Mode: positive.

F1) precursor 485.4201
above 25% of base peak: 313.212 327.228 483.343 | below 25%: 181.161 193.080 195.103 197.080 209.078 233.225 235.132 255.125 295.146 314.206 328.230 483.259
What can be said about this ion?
Best ion formula, uncertain: C29H57O5+. This scan alone may not settle the call. Some main peaks are unassigned, so the spectrum may be mixed. Eluted at 383 s.

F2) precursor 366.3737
above 25% of base peak: 312.326 [C20H42NO+] | below 25%: 163.072 221.116 237.109 249.111 284.297 285.299 293.137 298.314 307.145 313.330 366.375 [precursor]
Annotation?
Best ion formula, uncertain: C24H48NO+. Eluted at 389 s.

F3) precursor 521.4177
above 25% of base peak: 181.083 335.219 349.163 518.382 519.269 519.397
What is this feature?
Best ion formula, uncertain: C30H58NaO5+. This ion alone may not settle the call. Eluted at 399 s.

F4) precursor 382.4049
above 25% of base peak: 312.326 [C20H42NO+] 382.406 [precursor] | below 25%: 158.156 177.091 179.070 179.103 193.084 195.099 207.098 209.079 221.117 235.128 237.106 249.111 267.121 279.156 313.331 323.152
What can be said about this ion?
Likely amylamine-C20:0, CCCCCCCCCCCCCCCCCCCC(=O)NCCCCC or a close isomer (C25H51NO, [M+H]+). Eluted at 410 s.
Chance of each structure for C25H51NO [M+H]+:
0.22 amylamine-C20:0, CCCCCCCCCCCCCCCCCCCC(=O)NCCCCC
0.78 none of these

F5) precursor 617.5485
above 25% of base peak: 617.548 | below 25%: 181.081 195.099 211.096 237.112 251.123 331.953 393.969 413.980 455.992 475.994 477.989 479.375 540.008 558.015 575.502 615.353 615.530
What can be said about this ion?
Best ion formula, uncertain: C38H74NaO4+. This scan alone may not settle the call. Eluted at 412 s.

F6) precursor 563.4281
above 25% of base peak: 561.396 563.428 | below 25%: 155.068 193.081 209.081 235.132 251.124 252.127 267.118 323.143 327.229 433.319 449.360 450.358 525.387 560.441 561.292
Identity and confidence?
Best ion formula, uncertain: C32H60NaO6+. This scan alone may not settle the call. Eluted at 430 s.

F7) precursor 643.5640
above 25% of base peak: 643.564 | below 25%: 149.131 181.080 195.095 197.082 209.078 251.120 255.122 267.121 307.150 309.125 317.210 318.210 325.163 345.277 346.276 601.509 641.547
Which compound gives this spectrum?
Ion formula C40H76NaO4+; adduct and structure open. This scan alone may not settle the call. Eluted at 432 s.

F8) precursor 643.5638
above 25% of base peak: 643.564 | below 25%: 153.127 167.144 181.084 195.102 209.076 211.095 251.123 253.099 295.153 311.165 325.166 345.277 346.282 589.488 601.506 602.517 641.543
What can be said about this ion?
Ion formula C40H76NaO4+; adduct and structure open. This scan alone may not settle the call. Eluted at 433 s.

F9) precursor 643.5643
above 25% of base peak: 643.564 [precursor] | below 25%: 179.070 198.081 209.080 235.130 [C12H20NaO3+] 237.110 [C11H18NaO4+] 251.127 253.106 283.124 323.154 329.155 341.161 345.152 345.276 [C21H38NaO2+] 346.280 601.515 [C37H70NaO4+] 602.522 641.522
Which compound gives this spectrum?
Ion C40H76NaO4+, likely [M+Na]+ of C40H76O4; structure open. This scan alone may not settle the call. Eluted at 438 s.
Chance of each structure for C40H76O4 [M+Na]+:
0.36 10-nonadecanoyloxyhenicos-11-enoic acid, CCCCCCCCCC=CC(CCCCCCCCC(=O)O)OC(=O)CCCCCCCCCCCCCCCCCC
0.64 none of these

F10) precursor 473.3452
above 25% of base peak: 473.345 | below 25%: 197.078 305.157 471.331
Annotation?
Ion C24H50NaO7+, likely [M+Na]+ of C24H50O7; structure open. Eluted at 448 s.

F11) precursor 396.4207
above 25% of base peak: 354.373 [C23H48NO+] 355.378 396.421 [precursor] | below 25%: 147.079 185.133 207.101 209.077 211.149 235.127 237.111 251.129 252.272 267.118 323.149 336.365 356.387 394.406
Best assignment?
Ion C26H54NO+, likely [M+H]+ of C26H53NO; structure open. This scan alone may not settle the call. Eluted at 450 s.
Chance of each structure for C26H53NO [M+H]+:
0.07 N,N-dibutyloctadecanamide, CCCCCCCCCCCCCCCCCC(=O)N(CCCC)CCCC
0.03 N,N-bis(2-methylpropyl)octadecanamide, CCCCCCCCCCCCCCCCCC(=O)N(CC(C)C)CC(C)C
0.90 none of these

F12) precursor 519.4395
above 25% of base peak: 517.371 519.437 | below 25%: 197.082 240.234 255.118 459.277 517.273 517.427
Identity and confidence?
Best ion formula, uncertain: C31H60NaO4+. This ion alone may not settle the call. Some main peaks are unassigned, so the spectrum may be mixed. Eluted at 471 s.

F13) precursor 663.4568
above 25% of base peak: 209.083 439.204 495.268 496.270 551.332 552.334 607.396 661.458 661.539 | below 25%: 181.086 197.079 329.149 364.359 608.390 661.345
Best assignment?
Best ion formula, uncertain: C42H64O4P+. This scan alone may not settle the call. Eluted at 472 s.

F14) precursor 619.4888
above 25% of base peak: 619.489 [precursor] | below 25%: 209.081 [C11H13O4+] 223.093 [C10H16NaO4+] 307.188 [C16H28NaO4+] 329.157 449.357 [C26H50NaO4+] 450.356 477.995 505.421 [C30H58NaO4+] 506.428 540.009 558.014 616.545 617.331 617.391 617.425 617.466 617.524
What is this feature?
Best ion formula, uncertain: C36H68NaO6+. This scan alone may not settle the call. Eluted at 481 s.

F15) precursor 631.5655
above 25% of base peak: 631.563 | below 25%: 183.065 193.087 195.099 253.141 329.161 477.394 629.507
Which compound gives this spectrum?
Best ion formula, uncertain: C39H76NaO4+. This ion alone may not settle the call. Eluted at 490 s.

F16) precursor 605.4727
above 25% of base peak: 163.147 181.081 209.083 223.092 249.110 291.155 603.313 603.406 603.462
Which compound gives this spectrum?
Best ion formula, uncertain: C35H66NaO6+. This scan alone may not settle the call. Eluted at 497 s.

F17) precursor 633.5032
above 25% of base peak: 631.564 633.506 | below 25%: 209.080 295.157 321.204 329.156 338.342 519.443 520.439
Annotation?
Best ion formula, uncertain: C37H70NaO6+. This scan alone may not settle the call. Eluted at 499 s.

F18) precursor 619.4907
above 25% of base peak: 619.490 [precursor] | below 25%: 193.120 307.188 [C16H28NaO4+] 308.192 449.359 [C26H50NaO4+] 450.363 617.540
What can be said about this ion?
Ion C36H68NaO6+, likely [M+Na]+ of C36H68O6; structure open. This scan alone may not settle the call. Eluted at 506 s.

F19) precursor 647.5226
above 25% of base peak: 647.524 [precursor] | below 25%: 335.221 [C20H31O4+] 336.228 449.362 [C28H49O4+] 477.396 478.393 491.406 [C29H56NaO4+] 492.403 505.424 506.429 645.540
What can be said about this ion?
Best ion formula, uncertain: C38H72NaO6+. Eluted at 512 s.

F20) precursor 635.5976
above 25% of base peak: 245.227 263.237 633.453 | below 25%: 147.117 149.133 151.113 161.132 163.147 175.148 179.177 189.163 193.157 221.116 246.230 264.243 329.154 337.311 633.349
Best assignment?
Ion formula C41H79O4+; adduct and structure open. Eluted at 515 s.

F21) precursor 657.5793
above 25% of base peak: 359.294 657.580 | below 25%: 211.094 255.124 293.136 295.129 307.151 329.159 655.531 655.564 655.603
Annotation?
Ion formula C41H78NaO4+; adduct and structure open. This ion alone may not settle the call. Eluted at 518 s.

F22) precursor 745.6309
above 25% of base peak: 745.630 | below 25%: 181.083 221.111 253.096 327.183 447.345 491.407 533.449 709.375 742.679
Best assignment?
Best ion formula, uncertain: C45H86NaO6+. This scan alone may not settle the call. Eluted at 531 s.

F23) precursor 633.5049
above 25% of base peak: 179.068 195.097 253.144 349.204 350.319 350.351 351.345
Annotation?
Best ion formula, uncertain: C37H70NaO6+. This scan alone may not settle the call. Eluted at 532 s.

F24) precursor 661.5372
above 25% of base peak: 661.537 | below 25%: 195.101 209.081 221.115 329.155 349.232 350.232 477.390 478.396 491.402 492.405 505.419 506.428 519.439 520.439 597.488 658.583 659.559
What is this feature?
Ion formula C39H74NaO6+; adduct and structure open. This scan alone may not settle the call. Eluted at 532 s.

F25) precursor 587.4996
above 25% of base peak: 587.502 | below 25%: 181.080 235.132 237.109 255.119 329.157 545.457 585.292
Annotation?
Best ion formula, uncertain: C36H68NaO4+. This scan alone may not settle the call. Eluted at 541 s.

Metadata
Mass spectrometer: maXis
Method: LC-MS/MS, maXis Q-ToF, positive mode
Material: synthetic acyl ester mixture with fatty acid C20:0
Run type: standard
Title: Synthetic mixtures of acyl esters
